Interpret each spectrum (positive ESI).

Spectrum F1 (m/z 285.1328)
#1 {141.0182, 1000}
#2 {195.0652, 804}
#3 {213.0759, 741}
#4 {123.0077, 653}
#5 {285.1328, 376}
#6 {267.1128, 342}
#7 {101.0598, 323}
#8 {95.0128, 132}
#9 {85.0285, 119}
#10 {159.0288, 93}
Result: Tentative composition C14H21O6+. Confidence 0.51. Observed at 7.2 min.
Assigned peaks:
- 85.0285 C4H5O2+
- 95.0128 C5H3O2+ loss of C9H18O4
- 101.0598 C5H9O2+ loss of C9H12O4
- 141.0182 C6H5O4+ loss of C8H16O2
- 159.0288 C6H7O5+ loss of C8H14O
- 195.0652 C10H11O4+ loss of C4H10O2
- 213.0759 C10H13O5+ loss of C4H8O
- 285.1328 C14H21O6+ (precursor)

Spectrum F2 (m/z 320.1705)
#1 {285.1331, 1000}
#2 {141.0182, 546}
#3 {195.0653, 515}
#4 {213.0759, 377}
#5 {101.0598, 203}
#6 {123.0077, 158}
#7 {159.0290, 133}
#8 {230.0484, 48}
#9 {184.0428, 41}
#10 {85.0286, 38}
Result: Tentative composition C14H26NO7+. Confidence 0.51. Observed at 7.3 min.
Assigned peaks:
- 101.0598 C5H9O2+
- 141.0182 C6H5O4+ loss of C8H21NO3
- 159.0290 C6H7O5+ loss of C8H19NO2
- 285.1331 C14H21O6+ loss of H2O + NH3

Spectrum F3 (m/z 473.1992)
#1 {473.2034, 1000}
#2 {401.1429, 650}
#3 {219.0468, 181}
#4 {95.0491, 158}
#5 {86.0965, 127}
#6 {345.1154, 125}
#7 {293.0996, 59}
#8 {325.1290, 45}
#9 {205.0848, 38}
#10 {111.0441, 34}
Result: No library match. Formula: undetermined. Small ions: 111.0441 C6H7O2+, 95.0491 C6H7O+, 86.0965 C5H12N+. Possible markers: 86.0965 (leucine or isoleucine immonium). Observed at 7.3 min.

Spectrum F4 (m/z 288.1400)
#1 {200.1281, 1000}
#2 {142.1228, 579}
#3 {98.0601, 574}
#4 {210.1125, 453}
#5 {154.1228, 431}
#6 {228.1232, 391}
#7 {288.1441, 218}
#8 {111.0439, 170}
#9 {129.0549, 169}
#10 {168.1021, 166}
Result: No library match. Formula: undetermined. Small ions: 142.1228 C8H16NO+, 98.0601 C5H8NO+. Observed at 7.3 min.

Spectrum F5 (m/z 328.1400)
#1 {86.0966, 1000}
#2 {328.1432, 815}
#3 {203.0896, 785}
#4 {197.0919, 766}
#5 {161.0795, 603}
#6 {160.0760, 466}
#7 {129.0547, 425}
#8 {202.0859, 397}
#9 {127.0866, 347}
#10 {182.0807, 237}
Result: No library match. Formula: undetermined. Small ions: 129.0547 C6H9O3+, 127.0866 C6H11N2O+, 86.0966 C5H12N+. Possible markers: 86.0966 (leucine or isoleucine immonium). Observed at 7.3 min.

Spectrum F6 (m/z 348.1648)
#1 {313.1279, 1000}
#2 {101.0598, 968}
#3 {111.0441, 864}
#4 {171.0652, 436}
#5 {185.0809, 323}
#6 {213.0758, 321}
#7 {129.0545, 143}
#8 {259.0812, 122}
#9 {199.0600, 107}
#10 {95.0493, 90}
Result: Likely formula C15H22O8 ([M+NH4]+, ion C15H26NO8+). Confidence 0.85. Observed at 7.4 min.
Assigned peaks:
- 95.0493 C6H7O+
- 101.0598 C5H9O2+
- 111.0441 C6H7O2+
- 129.0545 C6H9O3+
- 171.0652 C8H11O4+ loss of C7H15NO4
- 185.0809 C9H13O4+ loss of C6H13NO4
- 199.0600 C9H11O5+ loss of C6H15NO3
- 213.0758 C10H13O5+ loss of C5H13NO3
- 259.0812 C11H15O7+ loss of C4H11NO
- 313.1279 C15H21O7+ loss of H2O + NH3

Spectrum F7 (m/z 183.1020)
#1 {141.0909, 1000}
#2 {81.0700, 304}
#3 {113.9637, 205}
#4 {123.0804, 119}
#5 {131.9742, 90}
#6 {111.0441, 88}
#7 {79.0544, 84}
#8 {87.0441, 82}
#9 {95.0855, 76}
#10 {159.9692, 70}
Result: Likely formula C10H14O3 ([M+H]+, ion C10H15O3+). Confidence 0.79. Observed at 7.4 min.
Assigned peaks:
- 79.0544 C6H7+ loss of C4H8O3
- 81.0700 C6H9+ loss of C4H6O3
- 87.0441 C4H7O2+ loss of C6H8O
- 95.0855 C7H11+ loss of C3H4O3
- 111.0441 C6H7O2+ loss of C4H8O
- 123.0804 C8H11O+ loss of C2H4O2
- 141.0909 C8H13O2+ loss of C2H2O

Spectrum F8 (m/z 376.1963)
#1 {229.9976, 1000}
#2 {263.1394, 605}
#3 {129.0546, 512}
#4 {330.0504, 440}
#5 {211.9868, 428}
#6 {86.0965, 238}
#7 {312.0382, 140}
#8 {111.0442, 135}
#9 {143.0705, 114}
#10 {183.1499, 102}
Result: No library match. Formula: undetermined. Small ions: 143.0705 C7H11O3+, 111.0442 C6H7O2+, 86.0965 C5H12N+. Possible markers: 86.0965 (leucine or isoleucine immonium). Observed at 7.4 min.

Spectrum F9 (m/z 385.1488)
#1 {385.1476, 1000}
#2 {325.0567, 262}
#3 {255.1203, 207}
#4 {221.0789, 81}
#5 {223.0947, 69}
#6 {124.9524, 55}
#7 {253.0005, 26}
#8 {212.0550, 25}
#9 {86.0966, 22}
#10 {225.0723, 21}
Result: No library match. Formula: undetermined. Neutral losses: C6H10O5 to 223.0947. Small ions: 86.0966 C5H12N+. Observed at 7.4 min.

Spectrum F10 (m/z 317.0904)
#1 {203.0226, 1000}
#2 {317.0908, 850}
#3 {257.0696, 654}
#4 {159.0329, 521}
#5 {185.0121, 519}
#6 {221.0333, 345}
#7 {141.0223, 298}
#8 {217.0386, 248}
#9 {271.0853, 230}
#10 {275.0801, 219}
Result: Likely metal adduct ion. Confidence 0.77. Observed at 7.4 min.

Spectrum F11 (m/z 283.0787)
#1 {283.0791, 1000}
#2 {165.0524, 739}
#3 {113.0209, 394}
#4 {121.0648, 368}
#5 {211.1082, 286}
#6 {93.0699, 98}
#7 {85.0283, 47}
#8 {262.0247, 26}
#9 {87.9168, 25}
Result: Tentative composition C11H16NaO7+. Confidence 0.56. Observed at 7.4 min.
Ranked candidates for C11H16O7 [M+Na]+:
- COC(=O)C1=CC(O)C(O)C(OC(C)C(=O)O)C1 0.14
- none of these 0.86
Assigned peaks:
- 85.0283 C4H5O2+ loss of C7H11NaO5
- 93.0699 C7H9+ loss of C4H7NaO7
- 113.0209 C3H6NaO3+ loss of C8H10O4
- 121.0648 C8H9O+ loss of C3H7NaO6
- 165.0524 C7H10NaO3+ loss of C4H6O4
- 283.0791 C11H16NaO7+ (precursor)

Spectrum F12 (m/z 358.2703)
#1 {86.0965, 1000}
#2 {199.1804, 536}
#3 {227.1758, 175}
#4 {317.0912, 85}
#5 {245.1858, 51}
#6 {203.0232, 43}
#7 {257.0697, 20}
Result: Likely formula C18H35N3O4 ([M+H]+, ion C18H36N3O4+). Confidence 0.98. Observed at 7.5 min.
Ranked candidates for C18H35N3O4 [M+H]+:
- Leu-leu-leu, CC(C)CC(N)C(=O)NC(CC(C)C)C(=O)NC(CC(C)C)C(=O)O 0.15
- Ile-Ile-Ile, CCC(C)C(N)C(=O)NC(C(=O)NC(C(=O)O)C(C)CC)C(C)CC 0.04
- none of these 0.81
Assigned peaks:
- 86.0965 C5H12N+
- 199.1804 C11H23N2O+ loss of C7H13NO3
- 227.1758 C12H23N2O2+ loss of C6H13NO2
- 245.1858 C12H25N2O3+ loss of C6H11NO

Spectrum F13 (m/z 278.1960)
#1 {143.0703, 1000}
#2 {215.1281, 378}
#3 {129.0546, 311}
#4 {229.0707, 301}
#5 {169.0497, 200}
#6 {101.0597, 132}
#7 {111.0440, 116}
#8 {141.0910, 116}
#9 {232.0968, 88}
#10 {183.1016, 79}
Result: Likely formula C13H24O5 ([M+NH4]+, ion C13H28NO5+). Confidence 0.84. Observed at 7.5 min.
Ranked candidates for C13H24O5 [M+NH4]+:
- 6-(7-hydroxyheptoxy)-6-oxohexanoic acid, O=C(O)CCCCC(=O)OCCCCCCCO 0.06
- O=C(O)CCCCCC(=O)OCCCCCCO (in silico) 0.05
- 6-O-(6-hydroxyhexyl) 1-O-methyl hexanedioate, COC(=O)CCCCC(=O)OCCCCCCO 0.04
- none of these 0.85
Assigned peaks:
- 101.0597 C5H9O2+ loss of C8H19NO3
- 111.0440 C6H7O2+ loss of C7H21NO3
- 129.0546 C6H9O3+ loss of C7H19NO2
- 141.0910 C8H13O2+ loss of C5H15NO3
- 143.0703 C7H11O3+ loss of C6H17NO2
- 183.1016 C10H15O3+ loss of C3H13NO2
- 215.1281 C11H19O4+ loss of C2H9NO

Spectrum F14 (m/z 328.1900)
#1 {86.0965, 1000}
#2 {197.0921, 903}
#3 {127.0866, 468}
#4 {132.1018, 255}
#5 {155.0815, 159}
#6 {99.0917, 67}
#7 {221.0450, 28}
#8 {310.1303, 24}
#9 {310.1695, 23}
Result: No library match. Formula: undetermined. Small ions: 127.0866 C6H11N2O+, 99.0917 C5H11N2+, 86.0965 C5H12N+. Possible markers: 86.0965 (leucine or isoleucine immonium). Observed at 7.5 min.

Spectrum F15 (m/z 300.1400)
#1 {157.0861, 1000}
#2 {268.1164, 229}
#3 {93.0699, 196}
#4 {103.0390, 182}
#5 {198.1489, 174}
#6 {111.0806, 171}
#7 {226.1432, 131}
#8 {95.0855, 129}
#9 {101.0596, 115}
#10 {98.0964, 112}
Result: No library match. Formula: undetermined. Small ions: 157.0861 C8H13O3+, 111.0806 C7H11O+, 103.0390 C4H7O3+, 98.0964 C6H12N+, 95.0855 C7H11+, 93.0699 C7H9+. Observed at 7.5 min.

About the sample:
Source: Serratia plymuthica
Mass spectrometer: Q-Exactive
Preparation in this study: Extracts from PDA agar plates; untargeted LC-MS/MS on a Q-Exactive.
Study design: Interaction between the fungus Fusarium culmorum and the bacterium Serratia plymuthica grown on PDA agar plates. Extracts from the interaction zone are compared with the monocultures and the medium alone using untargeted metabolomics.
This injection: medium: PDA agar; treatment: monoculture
Project: Fusarium - Serratia Interaction
Tags: Fusarium, Serratia, Microbial Interaction, Non-targted Metabolomics
Accession: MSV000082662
